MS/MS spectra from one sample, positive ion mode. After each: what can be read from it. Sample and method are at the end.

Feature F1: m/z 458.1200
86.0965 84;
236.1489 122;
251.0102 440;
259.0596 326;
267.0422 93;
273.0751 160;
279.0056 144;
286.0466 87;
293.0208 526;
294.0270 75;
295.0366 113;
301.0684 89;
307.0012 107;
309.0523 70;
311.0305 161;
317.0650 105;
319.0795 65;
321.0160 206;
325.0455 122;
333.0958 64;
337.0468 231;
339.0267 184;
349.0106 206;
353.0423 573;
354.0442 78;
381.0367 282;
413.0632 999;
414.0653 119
Ion formula probably C24H21NNaO7+. Another ion of the same compound would help confirm this. Confidence 0.58. Observed at 2.8 min.
Assigned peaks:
  413.0632 C22H14NaO7+ loss of C2H7N
  325.0455 C19H10NaO4+
  317.0650 C16H13O7+
  309.0523 C19H10NaO3+
  301.0684 C14H14NaO6+
  286.0466 C16H9NNaO3+
  273.0751 C15H13O5+
  259.0596 C14H11O5+
  86.0965 C5H12N+

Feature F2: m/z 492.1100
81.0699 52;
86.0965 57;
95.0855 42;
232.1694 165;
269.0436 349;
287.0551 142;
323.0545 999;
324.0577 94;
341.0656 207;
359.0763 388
[M+NH4]+ of C22H18O12; a weak lead is Cc1cc(O)c(CO)c2c1C(=O)Oc1c(COC(=O)C=CC(=O)O)c(O)c(C(=O)O)c(C)c1O2 or something close to it. Confidence 0.65. Observed at 2.8 min.
Possible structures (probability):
  Cc1cc(O)c(CO)c2c1C(=O)Oc1c(COC(=O)C=CC(=O)O)c(O)c(C(=O)O)c(C)c1O2 as [M+NH4]+ 38%
  Cc1cc(O)c(CO)c2c1C(=O)Oc1c(CO)c(O)c(C(=O)NC(CC(=O)O)C(=O)O)c(C)c1O2 as [M+H]+ (in silico) 9%
  none of these 53%
Assigned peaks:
  359.0763 C18H15O8+
  341.0656 C18H13O7+
  323.0545 C18H11O6+
  287.0551 C15H11O6+
  269.0436 C15H9O5+
  95.0855 C7H11+
  81.0699 C6H9+

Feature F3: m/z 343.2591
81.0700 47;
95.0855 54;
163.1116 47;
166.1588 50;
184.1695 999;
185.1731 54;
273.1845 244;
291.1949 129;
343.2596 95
Candidate ion formulas, none certain: C18H35N2O4+ (score 0.12, explains 72%). Small ions: 95.0855 C7H11+. Observed at 2.8 min.

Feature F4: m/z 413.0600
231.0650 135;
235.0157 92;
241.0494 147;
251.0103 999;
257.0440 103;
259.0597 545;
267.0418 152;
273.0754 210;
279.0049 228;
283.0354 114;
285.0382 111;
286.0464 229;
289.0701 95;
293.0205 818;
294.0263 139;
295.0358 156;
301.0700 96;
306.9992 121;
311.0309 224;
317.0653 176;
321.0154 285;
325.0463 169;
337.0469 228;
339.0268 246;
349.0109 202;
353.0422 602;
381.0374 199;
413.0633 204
Ion C18H18ClO9+, likely [M+H]+ of C18H17ClO9; structure open. Confidence 0.76. Observed at 2.8 min.
Assigned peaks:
  413.0633 C18H18ClO9+ (precursor)
  381.0374 C17H14ClO8+ loss of CH4O
  353.0422 C16H14ClO7+ loss of C2H4O2
  349.0109 C16H10ClO7+ loss of C2H8O2
  339.0268 C15H12ClO7+ loss of C3H6O2
  337.0469 C16H14ClO6+ loss of C2H4O3
  325.0463 C15H14ClO6+ loss of C3H4O3
  321.0154 C15H10ClO6+ loss of C3H8O3
  317.0653 C16H13O7+ loss of C2H5ClO2
  311.0309 C14H12ClO6+
  306.9992 C14H8ClO6+
  301.0700 C16H13O6+
  295.0358 C14H12ClO5+
  293.0205 C14H10ClO5+
  289.0701 C15H13O6+
  283.0354 C13H12ClO5+
  279.0049 C13H8ClO5+
  273.0754 C15H13O5+
  267.0418 C13H12ClO4+
  259.0597 C14H11O5+
  257.0440 C14H9O5+
  251.0103 C12H8ClO4+
  241.0494 C14H9O4+
  235.0157 C12H8ClO3+
  231.0650 C13H11O4+

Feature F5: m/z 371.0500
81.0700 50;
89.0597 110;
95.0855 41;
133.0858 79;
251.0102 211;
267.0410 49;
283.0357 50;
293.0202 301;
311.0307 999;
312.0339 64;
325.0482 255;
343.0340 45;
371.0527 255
Ion C16H16ClO8+, likely [M+H]+ of C16H15ClO8; structure open. Confidence 0.88. Observed at 2.8 min.
Assigned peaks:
  371.0527 C16H16ClO8+ (precursor)
  325.0482 C15H14ClO6+ loss of CH2O2
  311.0307 C14H12ClO6+ loss of C2H4O2
  293.0202 C14H10ClO5+ loss of C2H6O3
  283.0357 C13H12ClO5+ loss of C3H4O3
  267.0410 C13H12ClO4+
  251.0102 C12H8ClO4+
  95.0855 C7H11+
  89.0597 C4H9O2+
  81.0700 C6H9+

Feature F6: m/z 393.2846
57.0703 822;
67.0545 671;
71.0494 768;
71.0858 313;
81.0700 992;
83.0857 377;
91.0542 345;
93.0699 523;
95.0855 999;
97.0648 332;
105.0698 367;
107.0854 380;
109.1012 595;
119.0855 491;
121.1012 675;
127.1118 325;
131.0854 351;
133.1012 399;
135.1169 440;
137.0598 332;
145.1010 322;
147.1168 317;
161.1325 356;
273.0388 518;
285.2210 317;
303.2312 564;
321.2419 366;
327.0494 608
Candidate ion formulas, none certain: C20H41O7+ (score 0.57, explains 90%); C21H37N4O3+ (score 0.26, explains 90%). Top candidate: [M+H]+ of C20H40O7. If C20H41O7+: fragment formulas: 321.2419 C20H33O3+, 303.2312 C20H31O2+, 161.1325 C12H17+, 147.1168 C11H15+, 145.1010 C11H13+, 137.0598 C8H9O2+, 135.1169 C10H15+, 133.1012 C10H13+, 131.0854 C10H11+, 127.1118 C8H15O+, 121.1012 C9H13+, 119.0855 C9H11+, 109.1012 C8H13+, 107.0854 C8H11+, 105.0698 C8H9+, 97.0648 C6H9O+, 95.0855 C7H11+, 93.0699 C7H9+, 91.0542 C7H7+, 83.0857 C6H11+, 81.0700 C6H9+, 71.0858 C5H11+, 71.0494 C4H7O+, 67.0545 C5H7+, 57.0703 C4H9+. Observed at 2.8 min.

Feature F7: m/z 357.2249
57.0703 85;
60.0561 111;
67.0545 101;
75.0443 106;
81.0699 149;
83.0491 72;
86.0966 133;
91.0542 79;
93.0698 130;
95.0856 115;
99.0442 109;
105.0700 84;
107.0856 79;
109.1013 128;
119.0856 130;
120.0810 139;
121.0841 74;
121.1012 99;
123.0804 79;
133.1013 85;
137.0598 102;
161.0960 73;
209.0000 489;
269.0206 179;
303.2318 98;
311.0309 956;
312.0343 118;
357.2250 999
Small ions: 133.1013 C10H13+, 123.0804 C8H11O+, 121.1012 C9H13+, 120.0810 C8H10N+, 119.0856 C9H11+, 109.1013 C8H13+, 107.0856 C8H11+, 105.0700 C8H9+, 99.0442 C5H7O2+, 95.0856 C7H11+, 93.0698 C7H9+, 91.0542 C7H7+, 86.0966 C5H12N+, 81.0699 C6H9+, 75.0443 C3H7O2+, 67.0545 C5H7+, 57.0703 C4H9+. Observed at 2.8 min.

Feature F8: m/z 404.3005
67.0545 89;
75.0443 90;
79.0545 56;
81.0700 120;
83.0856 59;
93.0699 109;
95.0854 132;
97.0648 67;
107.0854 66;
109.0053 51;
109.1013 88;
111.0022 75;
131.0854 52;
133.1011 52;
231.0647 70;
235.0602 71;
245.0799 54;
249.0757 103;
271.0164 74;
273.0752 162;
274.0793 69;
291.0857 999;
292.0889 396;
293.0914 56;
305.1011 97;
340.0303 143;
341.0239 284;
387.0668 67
Small ions: 133.1011 C10H13+, 131.0854 C10H11+, 109.1013 C8H13+, 107.0854 C8H11+, 97.0648 C6H9O+, 95.0854 C7H11+, 93.0699 C7H9+, 83.0856 C6H11+, 81.0700 C6H9+, 79.0545 C6H7+, 75.0443 C3H7O2+, 67.0545 C5H7+. Observed at 2.8 min.

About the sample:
Source given for the study: environmental samples
Mass spectrometer: Q Exactive
Preparation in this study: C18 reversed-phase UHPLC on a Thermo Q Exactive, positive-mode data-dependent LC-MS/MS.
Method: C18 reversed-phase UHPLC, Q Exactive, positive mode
Project: EMP 500 Metabolomics
